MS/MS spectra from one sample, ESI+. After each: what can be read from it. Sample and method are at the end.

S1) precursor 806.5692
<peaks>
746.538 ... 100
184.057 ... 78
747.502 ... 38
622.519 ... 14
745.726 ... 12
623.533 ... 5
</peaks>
Tentative composition C46H81NO8P+. A better scan would help confirm this. It comes off at 17.6 min.

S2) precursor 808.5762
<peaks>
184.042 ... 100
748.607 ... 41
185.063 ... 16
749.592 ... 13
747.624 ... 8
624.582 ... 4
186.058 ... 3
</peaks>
Tentative composition C46H81NO8P+. What was isolated is the M+2 isotope of that ion. It comes off at 17.8 min.

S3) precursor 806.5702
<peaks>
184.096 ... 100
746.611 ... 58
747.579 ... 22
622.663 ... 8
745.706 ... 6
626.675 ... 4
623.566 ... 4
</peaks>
Tentative composition C46H81NO8P+. It comes off at 18.2 min.

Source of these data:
MS platform: LTQ Velos ETD
Study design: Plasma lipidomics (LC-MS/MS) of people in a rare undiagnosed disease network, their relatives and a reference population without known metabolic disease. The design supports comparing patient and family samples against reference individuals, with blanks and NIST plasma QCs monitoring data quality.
Method: LC-MS/MS lipidomics positive mode
Run type: pooled QC
Data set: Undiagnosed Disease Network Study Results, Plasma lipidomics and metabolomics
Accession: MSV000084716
